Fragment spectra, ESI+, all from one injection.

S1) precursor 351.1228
163.0753	3
216.0415	4
231.0650	10	C13H11O4+
249.0756	100	C13H13O5+
351.1224	27	precursor
ID: Tentative composition C21H19O5+. Confidence 0.84. RT 3.0 min.

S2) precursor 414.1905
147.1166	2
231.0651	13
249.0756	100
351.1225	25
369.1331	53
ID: Neutral losses: C2H7N to 369.1331. Candidate ion formulas, none certain: C23H28NO6+ (score 0.74, explains 96%). The first would be C23H27NO6 as [M+H]+. Assuming C23H28NO6+: assigned ions: 369.1331 C21H21O6+, 351.1225 C21H19O5+, 249.0756 C13H13O5+, 231.0651 C13H11O4+. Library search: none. RT 3.0 min.

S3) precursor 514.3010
57.0709	35	C4H9+
71.0498	10	C4H7O+
85.0655	18	C5H9O+
147.1165	15	C11H15+
175.1124	20	C12H15O+
229.0864	14	C14H13O3+
231.1014	14	C14H15O3+
247.0961	19	C14H15O4+
263.0911	17	C14H15O5+
289.1432	10
301.1436	28
315.1589	12
319.1543	32
341.1733	15
359.1863	36
367.1902	15	C23H27O4+
377.1962	56
385.2016	26	C23H29O5+
403.2112	100	C23H31O6+
421.2198	17
443.2408	12
461.2567	19	C26H37O7+ (loss of 2 H2O + NH3)
ID: Likely formula C26H40O9 ([M+NH4]+, ion C26H44NO9+). Confidence 0.79. RT 3.0 min.

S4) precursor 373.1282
68.9979	5	C3HO2+
81.0706	3
107.0495	4	C7H7O+
109.0653	5	C7H9O+
121.0287	10	C7H5O2+
147.0442	6	C9H7O2+
149.0235	5	C8H5O3+
165.0183	27	C8H5O4+
177.0184	23	C9H5O4+
177.0535	4
183.0289	21	C8H7O5+
191.0338	2
193.0497	7	C10H9O4+
195.0288	79	C9H7O5+
195.0643	3
219.0652	100	C12H11O4+
235.0601	5	C12H11O5+
237.0755	6	C12H13O5+
285.0756	23	C16H13O5+ (loss of C4H8O2)
297.0763	10	C17H13O5+ (loss of C3H8O2)
339.1226	18
373.1242	3
ID: Likely formula C20H20O7 ([M+H]+, ion C20H21O7+). Confidence 0.81. RT 3.1 min.

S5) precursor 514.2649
69.0343	10	C4H5O+
71.0499	31	C4H7O+
81.0705	10	C6H9+
83.0497	19	C5H7O+
93.0704	22	C7H9+
95.0496	21	C6H7O+
95.0862	9	C7H11+
97.0653	9	C6H9O+
105.0705	19	C8H9+
107.0859	21	C8H11+
109.0653	10	C7H9O+
113.0598	24	C6H9O2+
119.0856	17	C9H11+
145.1011	18	C11H13+
149.0598	10	C9H9O2+
189.0911	18	C12H13O2+
391.1752	9
409.1848	92	C21H29O8+
427.1951	28	C21H31O9+ (loss of C4H9NO)
479.2221	45
497.2372	100	C25H37O10+ (loss of NH3)
514.2649	11	precursor
ID: Tentative composition C25H40NO10+. Confidence 0.59. RT 3.1 min.

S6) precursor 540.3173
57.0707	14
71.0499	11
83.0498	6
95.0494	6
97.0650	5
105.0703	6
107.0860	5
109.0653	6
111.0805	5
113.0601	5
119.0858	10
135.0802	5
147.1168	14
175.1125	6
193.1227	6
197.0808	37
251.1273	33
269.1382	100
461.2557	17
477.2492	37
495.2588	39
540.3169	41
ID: Neutral losses: C2H7N to 495.2588. Candidate ion formulas, none certain: C28H46NO9+ (score 0.66, explains 100%); C29H50NO4S2+ (score 0.08, explains 100%). Assuming C28H46NO9+: main product ions: 495.2588 C26H39O9+, 477.2492 C26H37O8+, 461.2557 C26H37O7+, 269.1382 C14H21O5+, 251.1273 C14H19O4+, 197.0808 C10H13O4+, 193.1227 C12H17O2+, 175.1125 C12H15O+, 147.1168 C11H15+, 135.0802 C9H11O+, 119.0858 C9H11+, 113.0601 C6H9O2+, 111.0805 C7H11O+, 109.0653 C7H9O+, 107.0860 C8H11+, 105.0703 C8H9+, 97.0650 C6H9O+, 95.0494 C6H7O+, 83.0498 C5H7O+, 71.0499 C4H7O+, 57.0707 C4H9+. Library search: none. RT 3.1 min.

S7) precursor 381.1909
57.0708	4	C4H9+
71.0499	8	C4H7O+
109.0654	4	C7H9O+
113.0599	4	C6H9O2+
215.1068	11	C14H15O2+
233.1173	10	C14H17O3+
241.0862	11
243.0655	17
249.1129	4	C14H17O4+
255.1020	10
257.1170	12
259.0957	4
261.0756	11
273.1119	14
275.1271	8	C16H19O4+
291.1216	16
327.1609	13	C20H23O4+ (loss of 3 H2O)
345.1696	29	C20H25O5+ (loss of 2 H2O)
363.1273	4
363.1804	100	C20H27O6+ (loss of H2O)
363.2253	4
381.1898	23	precursor
ID: Likely formula C20H28O7 ([M+H]+, ion C20H29O7+). Confidence 0.81. RT 3.2 min.

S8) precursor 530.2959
57.0708	21	C4H9+
71.0500	13	C4H7O+
81.0705	10	C6H9+
93.0704	11	C7H9+
105.0702	8	C8H9+
123.0804	8	C8H11O+
139.0752	8	C8H11O2+
161.0964	8	C11H13O+
175.1116	9	C12H15O+
189.0909	9	C12H13O2+
243.1376	9	C16H19O2+
249.1121	9	C14H17O4+
259.1331	11	C16H19O3+
261.1484	15	C16H21O3+
273.1484	9	C17H21O3+
291.1584	11	C17H23O4+
331.1895	13
349.2010	35	C20H29O5+
375.1800	19
393.1904	100
477.2494	25	C26H37O8+ (loss of 2 H2O + NH3)
495.2593	75	C26H39O9+ (loss of H2O + NH3)
ID: Tentative composition C26H44NO10+. Confidence 0.54. RT 3.2 min.

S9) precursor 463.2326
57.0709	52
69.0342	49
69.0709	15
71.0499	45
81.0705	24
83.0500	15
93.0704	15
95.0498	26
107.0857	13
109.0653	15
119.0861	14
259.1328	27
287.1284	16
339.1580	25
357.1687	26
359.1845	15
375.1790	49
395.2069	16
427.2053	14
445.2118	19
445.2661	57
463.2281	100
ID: Small ions: 119.0861 C9H11+, 109.0653 C7H9O+, 107.0857 C8H11+, 95.0498 C6H7O+, 93.0704 C7H9+, 83.0500 C5H7O+, 81.0705 C6H9+, 71.0499 C4H7O+, 69.0709 C5H9+, 69.0342 C4H5O+, 57.0709 C4H9+. No formula scored well. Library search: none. RT 3.3 min.

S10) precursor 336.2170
69.0706	4
93.0704	7	C7H9+
95.0862	6	C7H11+
105.0706	5	C8H9+
131.0856	4
139.0754	4
145.1012	4
157.1012	4	C12H13+
159.0803	3
159.1169	3
171.1169	4
173.0958	3
183.1168	6	C14H15+
197.1327	6
199.1120	12
201.1276	8	C14H17O+
213.1278	5
214.1352	13	C15H18O+•
215.1427	4
239.1791	7	C18H23+ (loss of CH7NO4)
257.1899	100	C18H25O+ (loss of CH5NO3)
301.1797	92	C19H25O3+ (loss of H2O + NH3)
ID: Tentative composition C19H30NO4+. Confidence 0.86. RT 3.3 min.

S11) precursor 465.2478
57.0705	9	C4H9+
69.0703	8	C5H9+
71.0499	16	C4H7O+
95.0494	8	C6H7O+
109.0647	7	C7H9O+
113.0596	11	C6H9O2+
119.0854	8	C9H11+
121.0650	7	C8H9O+
163.1116	7	C11H15O+
175.1115	7	C12H15O+
215.1062	7	C14H15O2+
233.1170	15	C14H17O3+
273.1107	8
289.1414	8
299.1641	11	C19H23O3+
341.1743	13
359.1860	20	C21H27O5+
377.1940	11
395.2045	12
429.2237	22
447.2340	23
465.2462	100	precursor
ID: Tentative composition C25H37O8+. Confidence 0.89. RT 3.3 min.

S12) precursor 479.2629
57.0707	51	C4H9+
69.0707	9	C5H9+
71.0500	13	C4H7O+
85.0652	10	C5H9O+
105.0701	12	C8H9+
109.0651	8	C7H9O+
119.0857	8	C9H11+
147.1168	15	C11H15+
173.0960	9	C12H13O+
175.1118	12	C12H15O+
201.0914	7	C13H13O2+
229.1228	9	C15H17O2+
241.1224	8	C16H17O2+
245.1177	7	C15H17O3+
271.1337	7	C17H19O3+
273.1494	8	C17H21O3+
359.1831	14
377.1950	9	C21H29O6+
411.2000	14	C21H31O8+ (loss of C5H8)
443.2417	13	C26H35O6+ (loss of 2 H2O)
461.2524	39	C26H37O7+ (loss of H2O)
479.2637	100	precursor
ID: Tentative composition C26H39O8+. Confidence 0.80. RT 3.4 min.

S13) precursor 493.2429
57.0708	36	C4H9+
69.0343	100	C4H5O+
83.0496	8	C5H7O+
95.0495	7	C6H7O+
105.0701	8	C8H9+
107.0856	6	C8H11+
113.0597	8	C6H9O2+
121.0650	7	C8H9O+
163.1115	8	C11H15O+
189.0904	6	C12H13O2+
191.1064	38	C12H15O2+
207.1012	6	C12H15O3+
229.0860	15	C14H13O3+
247.0966	12	C14H15O4+
249.1116	7	C14H17O4+
287.1281	6	C17H19O4+
301.1436	7	C18H21O4+
357.1683	9
441.2272	9
447.2382	8	C25H35O7+ (loss of CH2O2)
475.2316	44	C26H35O8+ (loss of H2O)
493.2384	28
ID: Tentative composition C26H37O9+. Another ion of the same compound would help confirm this. Confidence 0.76. RT 3.4 min.

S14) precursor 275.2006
69.0343	11	C4H5O+
69.0707	14	C5H9+
81.0706	13	C6H9+
93.0705	10	C7H9+
95.0861	14	C7H11+
105.0703	27	C8H9+
107.0859	12	C8H11+
119.0856	19	C9H11+
121.0650	14	C8H9O+
121.1016	10	C9H13+
131.0855	20	C10H11+
133.1011	25	C10H13+
135.0806	13	C9H11O+
145.1011	18	C11H13+
147.1167	19	C11H15+
149.0961	11	C10H13O+
159.1170	12	C12H15+
173.1325	33	C13H17+
191.1429	70	C13H19O+ (loss of C5H8O)
219.1383	13	C14H19O2+ (loss of C4H8)
257.1897	36	C18H25O+ (loss of H2O)
275.2004	100	precursor
ID: Composition C18H27O2+; not identified further. Class: Fatty Acyls. A better scan would help confirm this. Confidence 0.95. RT 3.5 min.

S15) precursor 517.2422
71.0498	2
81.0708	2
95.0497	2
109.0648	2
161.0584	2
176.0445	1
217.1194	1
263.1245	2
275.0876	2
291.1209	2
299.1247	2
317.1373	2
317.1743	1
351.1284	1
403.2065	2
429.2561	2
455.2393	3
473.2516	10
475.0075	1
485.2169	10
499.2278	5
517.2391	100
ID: Neutral losses: CH4O to 485.2169, CO2 to 473.2516. Small ions: 95.0497 C6H7O+, 81.0708 C6H9+, 71.0498 C4H7O+. No formula scored well. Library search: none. RT 3.5 min.

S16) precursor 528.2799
57.0708	74	C4H9+
81.0705	14	C6H9+
83.0497	24	C5H7O+
93.0705	26	C7H9+
95.0495	41	C6H7O+
97.0651	11	C6H9O+
105.0702	34	C8H9+
107.0857	24	C8H11+
109.0650	28	C7H9O+
111.0807	12	C7H11O+
119.0859	15	C9H11+
121.1016	13	C9H13+
127.0754	12	C7H11O2+
135.0804	12	C9H11O+
145.1011	15	C11H13+
175.1116	13	C12H15O+
205.1226	12	C13H17O2+
393.1548	35
419.2086	15	C23H31O7+
421.1858	34
475.2341	14	C26H35O8+ (loss of 2 H2O + NH3)
493.2402	100
ID: Likely formula C26H38O10 ([M+NH4]+, ion C26H42NO10+). A better scan would help confirm this. Confidence 0.85. RT 3.5 min.

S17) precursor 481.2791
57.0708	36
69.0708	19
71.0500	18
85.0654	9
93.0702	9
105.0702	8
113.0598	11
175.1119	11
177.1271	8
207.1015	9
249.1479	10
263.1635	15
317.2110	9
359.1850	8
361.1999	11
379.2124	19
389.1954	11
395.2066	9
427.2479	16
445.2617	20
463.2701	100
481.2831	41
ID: Neutral losses: H2O to 463.2701, 3 H2O to 427.2479. Candidate ion formulas, none certain: C26H41O8+ (score 0.89, explains 96%). The first would be C26H40O8 as [M+H]+. Assuming C26H41O8+: fragments: 463.2701 C26H39O7+, 445.2617 C26H37O6+, 427.2479 C26H35O5+, 395.2066 C21H31O7+, 379.2124 C21H31O6+, 361.1999 C21H29O5+, 317.2110 C20H29O3+, 263.1635 C16H23O3+, 249.1479 C15H21O3+, 207.1015 C12H15O3+, 177.1271 C12H17O+, 175.1119 C12H15O+, 113.0598 C6H9O2+, 105.0702 C8H9+, 93.0702 C7H9+, 85.0654 C5H9O+, 71.0500 C4H7O+, 69.0708 C5H9+, 57.0708 C4H9+. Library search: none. RT 3.5 min.

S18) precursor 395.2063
57.0708	18	C4H9+
71.0499	8	C4H7O+
85.0654	7	C5H9O+
95.0496	6	C6H7O+
215.1064	6	C14H15O2+
229.1230	9	C15H17O2+
233.1159	8
247.1334	7	C15H19O3+
255.1012	13
257.1170	6
269.1161	12
271.1323	10
273.1111	11
275.1273	10	C16H19O4+
287.1279	19
289.1437	9	C17H21O4+
305.1366	15
323.1665	8	C21H23O3+ (loss of H8O4)
341.1746	16	C21H25O4+ (loss of 3 H2O)
359.1846	28	C21H27O5+ (loss of 2 H2O)
377.1956	100	C21H29O6+ (loss of H2O)
395.2058	19	precursor
ID: Likely formula C21H30O7 ([M+H]+, ion C21H31O7+). Confidence 0.80. RT 3.5 min.

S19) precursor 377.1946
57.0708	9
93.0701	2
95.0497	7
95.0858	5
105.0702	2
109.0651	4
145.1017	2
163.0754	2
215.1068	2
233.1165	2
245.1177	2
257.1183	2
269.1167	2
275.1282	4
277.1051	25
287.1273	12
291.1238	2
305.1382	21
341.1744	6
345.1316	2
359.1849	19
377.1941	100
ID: Neutral losses: H2O to 359.1849, 2 H2O to 341.1744. Small ions: 145.1017 C11H13+, 105.0702 C8H9+, 95.0858 C7H11+, 95.0497 C6H7O+, 93.0701 C7H9+, 57.0708 C4H9+. No formula scored well. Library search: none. RT 3.5 min.

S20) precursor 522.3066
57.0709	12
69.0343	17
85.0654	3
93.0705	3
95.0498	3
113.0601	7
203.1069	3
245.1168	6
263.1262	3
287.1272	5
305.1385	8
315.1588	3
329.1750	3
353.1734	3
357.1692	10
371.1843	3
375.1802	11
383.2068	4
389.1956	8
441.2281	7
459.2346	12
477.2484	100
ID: Neutral losses: C2H7N to 477.2484. Small ions: 69.0343 C4H5O+, 57.0709 C4H9+. No formula scored well. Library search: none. RT 3.5 min.

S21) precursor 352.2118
69.0706	4	C5H9+
93.0705	5	C7H9+
95.0861	6	C7H11+
105.0702	5	C8H9+
119.0494	3
121.0648	3
133.1012	3
139.0752	6	C8H11O2+
159.0807	3
171.1166	5	C13H15+
173.0965	4
173.1324	4
183.1169	6	C14H15+
197.1325	4
199.1118	10
201.1272	7	C14H17O+
213.1277	5
214.1354	10	C15H18O+•
215.1423	3
239.1791	5	C18H23+
257.1898	98	C18H25O+ (loss of CH5NO4)
301.1797	100
ID: Tentative composition C19H30NO5+. Confidence 0.82. RT 3.5 min.

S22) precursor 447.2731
57.0708	14	C4H9+
71.0499	3	C4H7O+
107.0859	3	C8H11+
215.1429	4	C15H19O+
233.1544	3	C15H21O2+
257.1909	4	C18H25O+
275.2004	5	C18H27O2+
285.1484	3	C18H21O3+
285.1847	4	C19H25O2+
303.1589	3	C18H23O4+
323.2004	4
327.1955	6	C21H27O3+
341.2112	11	C22H29O3+
345.2074	5	C21H29O4+
369.2050	3	C23H29O4+ (loss of C3H10O2)
383.2576	6	C25H35O3+ (loss of CH2O2 + H2O)
387.2150	5
393.2400	5
401.2692	6	C25H37O4+ (loss of CH2O2)
411.2529	15	C26H35O4+ (loss of 2 H2O)
429.2636	26	C26H37O5+ (loss of H2O)
447.2744	100	precursor
ID: Likely formula C26H38O6 ([M+H]+, ion C26H39O6+). Confidence 0.83. RT 3.6 min.

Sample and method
Organism: Mallotus paniculatus
Mass spectrometer: Q Exactive
Preparation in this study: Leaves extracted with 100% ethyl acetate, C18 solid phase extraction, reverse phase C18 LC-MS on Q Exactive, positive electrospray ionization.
This injection: extract: ethyl acetate (100%); material: leaves; method: Q Exactive, reverse phase C18, ESI positive
Project: sdiv ecometabolomics toydataset
